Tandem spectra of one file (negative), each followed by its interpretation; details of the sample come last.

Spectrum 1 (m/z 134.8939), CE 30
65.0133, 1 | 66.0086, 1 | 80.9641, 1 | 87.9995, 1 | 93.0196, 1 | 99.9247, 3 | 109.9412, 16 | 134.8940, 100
Reads as inorganic or metal-containing ion. Observed at 815 s.

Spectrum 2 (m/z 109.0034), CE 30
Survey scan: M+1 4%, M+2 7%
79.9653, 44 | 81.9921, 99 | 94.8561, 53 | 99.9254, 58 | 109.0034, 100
Reads as inorganic or metal-containing ion. Observed at 814 s.

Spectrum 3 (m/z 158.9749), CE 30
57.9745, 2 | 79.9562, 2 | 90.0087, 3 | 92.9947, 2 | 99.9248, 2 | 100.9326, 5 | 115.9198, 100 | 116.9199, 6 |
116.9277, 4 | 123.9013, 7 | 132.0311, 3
Reads as inorganic or metal-containing ion. The spectrum may be mixed. Observed at 813 s.

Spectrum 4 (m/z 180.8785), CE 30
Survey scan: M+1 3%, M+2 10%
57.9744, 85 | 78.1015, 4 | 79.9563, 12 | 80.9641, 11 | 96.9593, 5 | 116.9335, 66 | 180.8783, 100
Reads as inorganic or metal-containing ion. Observed at 818 s.

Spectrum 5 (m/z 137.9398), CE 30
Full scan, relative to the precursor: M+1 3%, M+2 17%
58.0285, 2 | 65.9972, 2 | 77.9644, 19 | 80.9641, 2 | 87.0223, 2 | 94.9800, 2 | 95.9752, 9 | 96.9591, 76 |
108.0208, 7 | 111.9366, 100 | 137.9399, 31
Reads as inorganic or metal-containing ion. Observed at 816 s.

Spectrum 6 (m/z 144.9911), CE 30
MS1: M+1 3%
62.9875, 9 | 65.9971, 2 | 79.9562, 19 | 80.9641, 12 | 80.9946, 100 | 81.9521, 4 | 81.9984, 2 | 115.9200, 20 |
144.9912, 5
Reads as inorganic or metal-containing ion. Observed at 813 s.

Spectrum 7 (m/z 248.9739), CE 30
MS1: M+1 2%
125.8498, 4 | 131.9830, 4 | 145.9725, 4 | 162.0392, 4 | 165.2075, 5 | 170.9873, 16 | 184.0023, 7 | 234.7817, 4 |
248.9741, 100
Reads as inorganic or metal-containing ion. This scan alone may not settle the call. Observed at 811 s.

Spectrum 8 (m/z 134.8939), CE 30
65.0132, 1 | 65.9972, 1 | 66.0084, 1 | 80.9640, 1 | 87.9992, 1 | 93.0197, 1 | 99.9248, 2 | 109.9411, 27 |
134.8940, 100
Reads as inorganic or metal-containing ion. Observed at 809 s.

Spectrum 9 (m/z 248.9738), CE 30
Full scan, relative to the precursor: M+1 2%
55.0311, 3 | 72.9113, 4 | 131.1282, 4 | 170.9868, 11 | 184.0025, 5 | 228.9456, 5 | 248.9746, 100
Reads as inorganic or metal-containing ion. This scan alone may not settle the call. Observed at 818 s.

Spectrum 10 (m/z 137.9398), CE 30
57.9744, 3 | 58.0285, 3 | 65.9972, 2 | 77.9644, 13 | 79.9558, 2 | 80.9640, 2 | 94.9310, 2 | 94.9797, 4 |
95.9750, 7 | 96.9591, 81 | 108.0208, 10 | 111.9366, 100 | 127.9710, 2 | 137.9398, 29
Reads as inorganic or metal-containing ion. The spectrum may be mixed. Observed at 808 s.

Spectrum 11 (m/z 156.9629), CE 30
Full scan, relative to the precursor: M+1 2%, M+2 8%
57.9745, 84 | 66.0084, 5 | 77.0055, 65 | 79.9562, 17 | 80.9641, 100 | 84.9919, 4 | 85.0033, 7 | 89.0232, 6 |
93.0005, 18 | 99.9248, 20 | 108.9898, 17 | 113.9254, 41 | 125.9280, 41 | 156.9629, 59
Reads as inorganic or metal-containing ion. Observed at 808 s.

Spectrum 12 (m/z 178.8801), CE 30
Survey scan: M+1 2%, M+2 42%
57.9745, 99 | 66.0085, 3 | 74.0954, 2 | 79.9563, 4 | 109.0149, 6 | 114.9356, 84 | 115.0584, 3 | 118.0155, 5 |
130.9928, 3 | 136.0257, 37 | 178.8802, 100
Reads as inorganic or metal-containing ion. Observed at 813 s.

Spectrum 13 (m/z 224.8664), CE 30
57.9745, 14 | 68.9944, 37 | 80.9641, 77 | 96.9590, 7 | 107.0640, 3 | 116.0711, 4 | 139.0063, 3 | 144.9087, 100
Reads as inorganic or metal-containing ion. Observed at 813 s.

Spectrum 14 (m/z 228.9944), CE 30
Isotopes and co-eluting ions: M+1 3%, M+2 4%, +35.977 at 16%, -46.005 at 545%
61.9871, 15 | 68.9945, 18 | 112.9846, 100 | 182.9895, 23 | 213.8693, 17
Best ion formula, uncertain: C4H3F6O4-. Observed at 818 s.
Peaks:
- m/z 68.9945 CF3-
- m/z 112.9846 C2F3O2-

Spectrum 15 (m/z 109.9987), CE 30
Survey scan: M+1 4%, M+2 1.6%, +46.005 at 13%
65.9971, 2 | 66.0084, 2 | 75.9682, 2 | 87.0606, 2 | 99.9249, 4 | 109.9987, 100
Reads as inorganic or metal-containing ion. This scan alone may not settle the call. Observed at 808 s.

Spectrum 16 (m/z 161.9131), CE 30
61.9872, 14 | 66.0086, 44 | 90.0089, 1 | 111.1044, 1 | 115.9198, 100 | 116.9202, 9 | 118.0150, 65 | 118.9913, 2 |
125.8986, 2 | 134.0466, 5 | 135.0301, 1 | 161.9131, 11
Reads as inorganic or metal-containing ion. The spectrum may be mixed. Observed at 817 s.

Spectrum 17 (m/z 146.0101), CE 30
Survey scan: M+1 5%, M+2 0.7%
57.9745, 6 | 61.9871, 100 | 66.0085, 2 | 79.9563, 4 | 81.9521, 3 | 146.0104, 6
Reads as inorganic or metal-containing ion. This scan alone may not settle the call. Observed at 818 s.

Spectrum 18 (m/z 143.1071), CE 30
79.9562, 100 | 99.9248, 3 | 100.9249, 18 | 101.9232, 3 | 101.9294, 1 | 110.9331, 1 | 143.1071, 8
Reads as inorganic or metal-containing ion. The spectrum may be mixed. Observed at 809 s.

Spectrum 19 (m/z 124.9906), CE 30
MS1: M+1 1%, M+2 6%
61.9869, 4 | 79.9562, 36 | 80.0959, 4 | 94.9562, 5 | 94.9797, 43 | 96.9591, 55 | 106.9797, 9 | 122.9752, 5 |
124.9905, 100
Reads as inorganic or metal-containing ion. Observed at 813 s.

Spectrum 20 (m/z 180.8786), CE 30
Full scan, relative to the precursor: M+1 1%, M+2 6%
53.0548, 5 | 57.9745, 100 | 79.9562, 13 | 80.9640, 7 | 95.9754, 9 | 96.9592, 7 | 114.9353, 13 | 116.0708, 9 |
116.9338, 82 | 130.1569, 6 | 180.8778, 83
Reads as inorganic or metal-containing ion. Observed at 810 s.

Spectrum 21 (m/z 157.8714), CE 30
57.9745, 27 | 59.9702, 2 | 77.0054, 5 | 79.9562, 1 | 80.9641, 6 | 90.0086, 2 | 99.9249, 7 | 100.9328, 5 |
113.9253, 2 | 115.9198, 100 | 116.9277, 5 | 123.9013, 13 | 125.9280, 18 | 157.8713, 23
Reads as inorganic or metal-containing ion. The spectrum may be mixed. Observed at 815 s.

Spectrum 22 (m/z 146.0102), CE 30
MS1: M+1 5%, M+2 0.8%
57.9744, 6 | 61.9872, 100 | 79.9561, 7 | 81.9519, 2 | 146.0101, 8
Reads as inorganic or metal-containing ion. Observed at 811 s.

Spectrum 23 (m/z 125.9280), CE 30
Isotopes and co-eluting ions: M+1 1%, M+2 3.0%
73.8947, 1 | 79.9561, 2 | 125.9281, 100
Reads as inorganic or metal-containing ion. This scan alone may not settle the call. Observed at 818 s.

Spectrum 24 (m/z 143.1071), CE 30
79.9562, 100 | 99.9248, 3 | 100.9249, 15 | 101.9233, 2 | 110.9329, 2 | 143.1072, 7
Reads as inorganic or metal-containing ion. The spectrum may be mixed. Observed at 817 s.

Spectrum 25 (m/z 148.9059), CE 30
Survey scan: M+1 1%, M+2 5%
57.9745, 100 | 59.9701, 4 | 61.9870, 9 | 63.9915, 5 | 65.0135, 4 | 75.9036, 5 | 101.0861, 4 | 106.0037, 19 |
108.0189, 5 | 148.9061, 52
Reads as inorganic or metal-containing ion. Observed at 813 s.

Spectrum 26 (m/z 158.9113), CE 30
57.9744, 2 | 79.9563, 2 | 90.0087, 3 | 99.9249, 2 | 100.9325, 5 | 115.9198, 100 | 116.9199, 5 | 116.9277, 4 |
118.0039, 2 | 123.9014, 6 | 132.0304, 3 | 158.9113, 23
Reads as inorganic or metal-containing ion. The spectrum may be mixed. Observed at 814 s.

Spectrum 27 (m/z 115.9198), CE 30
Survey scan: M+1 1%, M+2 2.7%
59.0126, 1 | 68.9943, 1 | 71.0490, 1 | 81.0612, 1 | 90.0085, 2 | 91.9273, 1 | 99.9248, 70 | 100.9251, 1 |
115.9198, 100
Reads as inorganic or metal-containing ion. Observed at 812 s.

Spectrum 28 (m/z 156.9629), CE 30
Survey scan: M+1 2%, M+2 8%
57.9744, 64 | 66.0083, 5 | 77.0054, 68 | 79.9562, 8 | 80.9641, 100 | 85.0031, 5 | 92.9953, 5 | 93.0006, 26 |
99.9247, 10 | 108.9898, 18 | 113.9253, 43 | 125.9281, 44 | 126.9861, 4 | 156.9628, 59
Reads as inorganic or metal-containing ion. Observed at 816 s.

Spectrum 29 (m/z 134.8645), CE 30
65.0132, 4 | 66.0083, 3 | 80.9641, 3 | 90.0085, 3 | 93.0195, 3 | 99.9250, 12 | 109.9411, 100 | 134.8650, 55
Reads as inorganic or metal-containing ion. The spectrum may be mixed. Observed at 813 s.

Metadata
Sample origin: Homo sapiens
Instrument: Thermo Q Exactive Orbitrap
Run details: strain: 5637 bladder cancer cell line; material: cultured cells; time: 24 h; method: negative mode, reversed phase; treatment: normoxia (control); sample source: 5637 cells
Project: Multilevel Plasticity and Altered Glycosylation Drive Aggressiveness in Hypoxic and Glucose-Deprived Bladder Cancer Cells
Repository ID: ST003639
